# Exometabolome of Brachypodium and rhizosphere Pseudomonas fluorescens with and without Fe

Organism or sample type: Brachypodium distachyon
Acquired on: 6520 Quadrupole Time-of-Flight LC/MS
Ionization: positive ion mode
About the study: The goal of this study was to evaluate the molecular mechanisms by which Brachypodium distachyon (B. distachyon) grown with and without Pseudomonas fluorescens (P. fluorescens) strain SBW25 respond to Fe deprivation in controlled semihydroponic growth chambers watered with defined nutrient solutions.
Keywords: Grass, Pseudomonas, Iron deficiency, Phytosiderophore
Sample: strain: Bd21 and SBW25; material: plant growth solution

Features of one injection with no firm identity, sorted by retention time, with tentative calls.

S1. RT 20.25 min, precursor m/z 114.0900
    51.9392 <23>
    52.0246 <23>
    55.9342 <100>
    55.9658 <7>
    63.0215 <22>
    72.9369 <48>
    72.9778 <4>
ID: The ion is C6H12NO+. A better scan would help confirm this. Some main peaks are unassigned, so the spectrum may be mixed.

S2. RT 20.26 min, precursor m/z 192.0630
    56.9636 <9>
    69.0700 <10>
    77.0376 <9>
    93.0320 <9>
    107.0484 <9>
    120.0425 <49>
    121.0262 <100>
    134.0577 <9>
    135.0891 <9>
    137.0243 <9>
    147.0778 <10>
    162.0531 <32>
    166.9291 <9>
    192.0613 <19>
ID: Ion formula probably C10H10NO3+. A better scan would help confirm this. Some main peaks are unassigned, so the spectrum may be mixed.

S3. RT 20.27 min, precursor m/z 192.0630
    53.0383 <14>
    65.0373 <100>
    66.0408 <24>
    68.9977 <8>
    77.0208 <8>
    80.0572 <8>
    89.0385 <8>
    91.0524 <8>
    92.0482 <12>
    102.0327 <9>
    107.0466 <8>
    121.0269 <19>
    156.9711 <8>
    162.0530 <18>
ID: C10H10NO3+; most likely C10H9NO3 as [M+H]+. No structure assigned. A better scan would help confirm this. (p = 0.78).
Peak formulas, by exact mass: 162.0530 C9H8NO2+ (CH2O lost); 121.0269 C7H5O2+ (C3H5NO lost); 102.0327 C7H4N+ (C3H6O3 lost); 92.0482 C6H6N+ (C4H4O3 lost); 91.0524 C7H7+ (C3H3NO3 lost); 89.0385 C7H5+ (C3H5NO3 lost); 65.0373 C5H5+ (C5H5NO3 lost); 53.0383 C4H5+ (C6H5NO3 lost)

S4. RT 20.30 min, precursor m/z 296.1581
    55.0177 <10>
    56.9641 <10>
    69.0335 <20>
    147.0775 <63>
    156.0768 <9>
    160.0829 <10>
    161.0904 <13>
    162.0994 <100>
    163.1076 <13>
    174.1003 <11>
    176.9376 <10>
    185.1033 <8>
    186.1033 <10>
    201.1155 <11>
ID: C14H22N3O4+; most likely C14H21N3O4 as [M+H]+. No structure assigned. A better scan would help confirm this. (p = 0.74).
Peak formulas, by exact mass: 174.1003 C10H12N3+ (C4H10O4 lost); 161.0904 C6H13N2O3+ (C8H9NO lost); 147.0775 C8H9N3+•; 69.0335 C4H5O+; 55.0177 C3H3O+
Structure candidates for C14H21N3O4 [M+H]+, most likely first: 0.17 Cc1cc2nc(N)n(CC(O)C(O)C(O)CO)c2cc1C (in silico); 0.83 none of these

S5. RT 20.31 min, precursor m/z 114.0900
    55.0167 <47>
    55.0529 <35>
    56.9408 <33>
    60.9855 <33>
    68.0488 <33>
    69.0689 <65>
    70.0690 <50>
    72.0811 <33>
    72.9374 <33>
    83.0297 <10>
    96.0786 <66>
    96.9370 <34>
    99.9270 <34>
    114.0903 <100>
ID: C6H12NO+; most likely C6H11NO as [M+H]+. No structure assigned.

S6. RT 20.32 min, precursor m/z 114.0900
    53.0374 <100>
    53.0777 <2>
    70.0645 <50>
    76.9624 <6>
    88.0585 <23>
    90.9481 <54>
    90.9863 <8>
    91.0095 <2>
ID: C6H12NO+; most likely C6H11NO as [M+H]+. No structure assigned. (p = 0.84).
Peak formulas, by exact mass: 70.0645 C4H8N+ (C2H4O lost); 53.0374 C4H5+ (C2H7NO lost)
Structure candidates for C6H11NO [M+H]+, most likely first: 0.05 1-(buta-1,3-dien-2-ylamino)ethanol, C=CC(=C)NC(C)O; 0.05 2,4,5-trimethyl-2,5-dihydro-1,3-oxazole, CC1=NC(C)OC1C; 0.90 none of these

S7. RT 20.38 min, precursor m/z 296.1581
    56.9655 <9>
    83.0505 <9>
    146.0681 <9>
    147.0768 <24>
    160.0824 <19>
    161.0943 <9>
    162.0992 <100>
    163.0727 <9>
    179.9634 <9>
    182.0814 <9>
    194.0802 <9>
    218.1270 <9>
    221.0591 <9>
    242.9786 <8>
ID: C14H22N3O4+; most likely C14H21N3O4 as [M+H]+. No structure assigned. A better scan would help confirm this. (p = 0.72).
Peak formulas, by exact mass: 218.1270 C12H16N3O+ (C2H6O3 lost); 194.0802 C10H12NO3+ (C4H10N2O lost); 161.0943 C11H13O+ (C3H9N3O3 lost)
Structure candidates for C14H21N3O4 [M+H]+, most likely first: 0.16 Cc1cc2nc(N)n(CC(O)C(O)C(O)CO)c2cc1C (in silico); 0.84 none of these

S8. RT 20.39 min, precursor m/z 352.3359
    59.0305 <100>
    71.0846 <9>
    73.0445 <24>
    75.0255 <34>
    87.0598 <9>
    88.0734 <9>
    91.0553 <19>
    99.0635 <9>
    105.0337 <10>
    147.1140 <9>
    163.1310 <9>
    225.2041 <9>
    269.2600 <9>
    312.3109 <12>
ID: Small ions: 71.0846 C5H11+. Formula: undetermined. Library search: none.

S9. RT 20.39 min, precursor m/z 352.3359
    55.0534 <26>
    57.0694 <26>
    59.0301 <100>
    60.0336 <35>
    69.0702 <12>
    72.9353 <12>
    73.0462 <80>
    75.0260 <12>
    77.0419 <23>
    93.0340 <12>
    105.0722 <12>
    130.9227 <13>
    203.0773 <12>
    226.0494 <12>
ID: Small ions: 69.0702 C5H9+, 57.0694 C4H9+, 55.0534 C4H7+. Formula: undetermined. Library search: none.

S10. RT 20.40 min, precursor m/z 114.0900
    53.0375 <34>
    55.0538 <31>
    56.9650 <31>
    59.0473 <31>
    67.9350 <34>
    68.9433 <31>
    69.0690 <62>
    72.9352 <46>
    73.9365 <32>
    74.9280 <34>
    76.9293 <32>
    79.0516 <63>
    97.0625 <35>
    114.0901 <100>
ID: The ion is C6H12NO+.

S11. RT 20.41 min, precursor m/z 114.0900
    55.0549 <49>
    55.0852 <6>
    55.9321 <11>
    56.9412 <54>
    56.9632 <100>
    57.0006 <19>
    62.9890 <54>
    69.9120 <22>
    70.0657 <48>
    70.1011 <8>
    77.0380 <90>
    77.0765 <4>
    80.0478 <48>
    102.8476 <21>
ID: Ion formula probably C6H12NO+. A better scan would help confirm this. Some main peaks are unassigned, so the spectrum may be mixed.

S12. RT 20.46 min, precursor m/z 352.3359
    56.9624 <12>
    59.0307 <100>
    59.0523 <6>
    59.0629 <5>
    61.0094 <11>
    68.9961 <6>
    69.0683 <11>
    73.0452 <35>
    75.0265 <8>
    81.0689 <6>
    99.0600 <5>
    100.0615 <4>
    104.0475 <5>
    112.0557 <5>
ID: Small ions: 81.0689 C6H9+, 69.0683 C5H9+. Formula: undetermined. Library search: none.

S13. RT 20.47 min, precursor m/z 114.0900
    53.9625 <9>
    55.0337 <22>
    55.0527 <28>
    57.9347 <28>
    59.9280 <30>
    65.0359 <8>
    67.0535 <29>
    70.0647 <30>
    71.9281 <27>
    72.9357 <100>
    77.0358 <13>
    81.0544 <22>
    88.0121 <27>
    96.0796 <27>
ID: C6H12NO+; most likely C6H11NO as [M+H]+. No structure assigned. Some main peaks are unassigned, so the spectrum may be mixed.

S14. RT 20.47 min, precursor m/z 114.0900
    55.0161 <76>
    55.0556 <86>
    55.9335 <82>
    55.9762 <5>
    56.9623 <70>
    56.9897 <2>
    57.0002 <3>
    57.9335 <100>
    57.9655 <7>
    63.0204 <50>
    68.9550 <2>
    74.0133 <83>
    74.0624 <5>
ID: Ion formula probably C6H12NO+. Some main peaks are unassigned, so the spectrum may be mixed.

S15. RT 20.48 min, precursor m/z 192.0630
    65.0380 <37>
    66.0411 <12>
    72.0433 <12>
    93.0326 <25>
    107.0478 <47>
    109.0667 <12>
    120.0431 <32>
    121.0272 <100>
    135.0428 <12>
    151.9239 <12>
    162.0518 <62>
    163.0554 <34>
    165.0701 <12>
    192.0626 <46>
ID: Ion formula probably C10H10NO3+. (p = 0.59).
Peak formulas, by exact mass: 192.0626 precursor; 135.0428 C8H7O2+ (C2H3NO lost); 121.0272 C7H5O2+ (C3H5NO lost); 120.0431 C7H6NO+ (C3H4O2 lost); 107.0478 C7H7O+ (C3H3NO2 lost); 93.0326 C6H5O+ (C4H5NO2 lost); 72.0433 C3H6NO+ (C7H4O2 lost); 65.0380 C5H5+ (C5H5NO3 lost)

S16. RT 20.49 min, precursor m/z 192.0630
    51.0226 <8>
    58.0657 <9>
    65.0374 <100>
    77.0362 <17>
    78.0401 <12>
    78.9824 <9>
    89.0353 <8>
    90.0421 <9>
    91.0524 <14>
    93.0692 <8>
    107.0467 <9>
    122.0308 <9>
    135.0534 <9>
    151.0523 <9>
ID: Ion formula probably C10H10NO3+. A better scan would help confirm this. (p = 0.81).
Peak formulas, by exact mass: 93.0692 C7H9+ (C3HNO3 lost); 91.0524 C7H7+ (C3H3NO3 lost); 65.0374 C5H5+ (C5H5NO3 lost); 51.0226 C4H3+ (C6H7NO3 lost)

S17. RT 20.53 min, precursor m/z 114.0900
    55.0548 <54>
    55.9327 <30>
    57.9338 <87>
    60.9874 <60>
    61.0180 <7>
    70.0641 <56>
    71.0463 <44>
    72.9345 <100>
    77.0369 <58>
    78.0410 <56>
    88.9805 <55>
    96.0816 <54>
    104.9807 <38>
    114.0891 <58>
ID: C6H12NO+; most likely C6H11NO as [M+H]+. No structure assigned. Some main peaks are unassigned, so the spectrum may be mixed.

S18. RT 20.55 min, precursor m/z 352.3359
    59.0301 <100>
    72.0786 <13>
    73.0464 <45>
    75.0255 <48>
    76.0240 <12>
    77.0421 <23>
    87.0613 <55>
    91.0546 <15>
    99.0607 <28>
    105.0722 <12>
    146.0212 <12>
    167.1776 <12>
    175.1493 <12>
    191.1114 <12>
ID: Formula: undetermined. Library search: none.

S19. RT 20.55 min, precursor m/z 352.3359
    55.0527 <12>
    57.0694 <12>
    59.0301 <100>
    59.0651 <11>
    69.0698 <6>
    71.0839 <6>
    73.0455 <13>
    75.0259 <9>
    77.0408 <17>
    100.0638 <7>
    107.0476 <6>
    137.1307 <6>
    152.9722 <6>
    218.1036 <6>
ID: Small ions: 137.1307 C10H17+, 71.0839 C5H11+, 69.0698 C5H9+, 57.0694 C4H9+, 55.0527 C4H7+. Formula: undetermined. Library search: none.

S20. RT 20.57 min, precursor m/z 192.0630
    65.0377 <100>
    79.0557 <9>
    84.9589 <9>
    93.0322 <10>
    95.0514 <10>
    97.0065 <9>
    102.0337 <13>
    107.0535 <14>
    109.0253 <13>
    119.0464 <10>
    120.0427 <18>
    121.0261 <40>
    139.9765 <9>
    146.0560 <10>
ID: C10H10NO3+; most likely C10H9NO3 as [M+H]+. No structure assigned. (p = 0.80).
Peak formulas, by exact mass: 120.0427 C7H6NO+ (C3H4O2 lost); 102.0337 C7H4N+ (C3H6O3 lost); 93.0322 C6H5O+ (C4H5NO2 lost); 65.0377 C5H5+ (C5H5NO3 lost)

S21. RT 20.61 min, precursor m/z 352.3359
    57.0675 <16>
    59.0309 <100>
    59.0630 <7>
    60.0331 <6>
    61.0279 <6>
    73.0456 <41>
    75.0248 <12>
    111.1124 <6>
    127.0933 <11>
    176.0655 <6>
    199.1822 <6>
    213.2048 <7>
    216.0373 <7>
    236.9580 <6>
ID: Small ions: 61.0279 C2H5O2+. Formula: undetermined. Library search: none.

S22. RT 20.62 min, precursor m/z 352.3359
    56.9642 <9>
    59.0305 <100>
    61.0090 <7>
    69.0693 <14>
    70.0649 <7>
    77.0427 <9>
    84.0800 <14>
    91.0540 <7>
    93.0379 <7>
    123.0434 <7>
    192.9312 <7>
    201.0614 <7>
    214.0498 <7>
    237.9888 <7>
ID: Small ions: 123.0434 C7H7O2+, 91.0540 C7H7+, 84.0800 C5H10N+, 70.0649 C4H8N+, 69.0693 C5H9+. Formula: undetermined. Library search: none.

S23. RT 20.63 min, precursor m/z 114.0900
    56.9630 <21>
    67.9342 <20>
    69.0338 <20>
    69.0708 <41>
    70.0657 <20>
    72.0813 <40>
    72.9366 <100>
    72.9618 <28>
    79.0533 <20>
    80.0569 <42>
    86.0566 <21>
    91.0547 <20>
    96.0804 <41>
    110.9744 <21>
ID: C6H12NO+; most likely C6H11NO as [M+H]+. No structure assigned. Some main peaks are unassigned, so the spectrum may be mixed.

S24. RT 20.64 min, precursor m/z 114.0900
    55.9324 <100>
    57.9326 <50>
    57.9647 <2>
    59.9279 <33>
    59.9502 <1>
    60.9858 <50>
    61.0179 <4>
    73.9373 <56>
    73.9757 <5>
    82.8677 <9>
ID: Likely inorganic or metal-containing ion. (p = 0.80)

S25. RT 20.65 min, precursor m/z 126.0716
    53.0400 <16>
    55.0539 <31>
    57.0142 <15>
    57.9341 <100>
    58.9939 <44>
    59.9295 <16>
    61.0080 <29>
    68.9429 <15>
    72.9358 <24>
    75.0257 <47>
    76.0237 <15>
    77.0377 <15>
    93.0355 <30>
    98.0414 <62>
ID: Likely inorganic or metal-containing ion. A better scan would help confirm this. (p = 0.72)

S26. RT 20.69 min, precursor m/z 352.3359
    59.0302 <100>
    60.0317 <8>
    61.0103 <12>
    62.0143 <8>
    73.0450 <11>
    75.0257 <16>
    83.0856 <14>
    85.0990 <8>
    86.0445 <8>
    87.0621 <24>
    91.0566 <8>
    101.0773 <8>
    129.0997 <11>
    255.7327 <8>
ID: Small ions: 83.0856 C6H11+. Formula: undetermined. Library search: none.

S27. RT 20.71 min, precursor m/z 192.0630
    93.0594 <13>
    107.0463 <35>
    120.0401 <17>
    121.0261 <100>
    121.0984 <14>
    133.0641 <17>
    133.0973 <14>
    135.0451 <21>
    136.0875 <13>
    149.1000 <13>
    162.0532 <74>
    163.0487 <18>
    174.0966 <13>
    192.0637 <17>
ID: Ion formula probably C10H10NO3+. A better scan would help confirm this. Some main peaks are unassigned, so the spectrum may be mixed.

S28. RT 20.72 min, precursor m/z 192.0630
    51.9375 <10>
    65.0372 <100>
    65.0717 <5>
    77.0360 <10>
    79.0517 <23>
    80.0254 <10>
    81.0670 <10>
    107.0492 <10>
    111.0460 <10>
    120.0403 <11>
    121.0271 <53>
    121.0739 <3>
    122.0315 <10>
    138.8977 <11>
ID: Ion formula probably C10H10NO3+. A better scan would help confirm this. (p = 0.72).
Peak formulas, by exact mass: 121.0271 C7H5O2+ (C3H5NO lost); 107.0492 C7H7O+ (C3H3NO2 lost); 80.0254 C5H4O+•; 65.0372 C5H5+ (C5H5NO3 lost)

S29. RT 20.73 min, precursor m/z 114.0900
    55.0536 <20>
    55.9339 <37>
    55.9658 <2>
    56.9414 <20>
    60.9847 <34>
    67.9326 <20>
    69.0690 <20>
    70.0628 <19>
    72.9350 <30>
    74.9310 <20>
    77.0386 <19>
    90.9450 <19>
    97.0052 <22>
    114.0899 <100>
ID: The ion is C6H12NO+. A better scan would help confirm this. Some main peaks are unassigned, so the spectrum may be mixed.
